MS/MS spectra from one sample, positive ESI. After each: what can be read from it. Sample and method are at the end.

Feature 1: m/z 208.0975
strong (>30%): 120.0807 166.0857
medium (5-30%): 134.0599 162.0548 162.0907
[M+H]+ of C11H13NO3; probably N-acetylphenylalanine, CC(=O)NC(Cc1ccccc1)C(=O)O or a near isomer. Class: Carboxylic acids and derivatives. Estimated probability 0.74. Eluted at 7.0 min.
Annotated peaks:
120.0807: C8H10N+ loss of C3H4O3
134.0599: C8H8NO+ loss of C3H6O2
162.0548: C9H8NO2+ loss of C2H6O
162.0907: C10H12NO+ loss of CH2O2
166.0857: C9H12NO2+ loss of C2H2O
Possible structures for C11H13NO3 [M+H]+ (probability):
0.45 N-acetylphenylalanine, CC(=O)NC(Cc1ccccc1)C(=O)O
0.55 none of these

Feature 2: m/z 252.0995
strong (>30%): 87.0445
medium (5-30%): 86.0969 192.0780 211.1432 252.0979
Precursor loses C2H4O2 to 192.0780. Fragments with one fitting formula: 87.0445 C4H7O2+, 86.0969 C5H12N+. Formula candidates: C11H14N3O4+ (score 0.12, explains 67%). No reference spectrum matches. Eluted at 7.1 min.

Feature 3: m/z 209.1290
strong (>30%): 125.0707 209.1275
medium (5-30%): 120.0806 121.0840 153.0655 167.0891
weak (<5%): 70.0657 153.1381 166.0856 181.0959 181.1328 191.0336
Ion formula probably C11H17N2O2+. Estimated probability 0.63. Eluted at 7.1 min.
Annotated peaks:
70.0657: C4H8N+
120.0806: C8H10N+ loss of C3H7NO2
125.0707: C6H9N2O+ loss of C5H8O
153.0655: C7H9N2O2+ loss of C4H8
153.1381: C9H17N2+ loss of C2O2
166.0856: C9H12NO2+ loss of C2H5N
181.0959: C9H13N2O2+ loss of C2H4
181.1328: C10H17N2O+ loss of CO
209.1275: C11H17N2O2+ precursor

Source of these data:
Sample origin: Streptomyces coelicolor
Instrument: Diones UltiMate 3000
Preparation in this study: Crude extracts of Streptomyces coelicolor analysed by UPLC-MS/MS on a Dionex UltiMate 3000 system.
Title: Streptomyces data August 2019
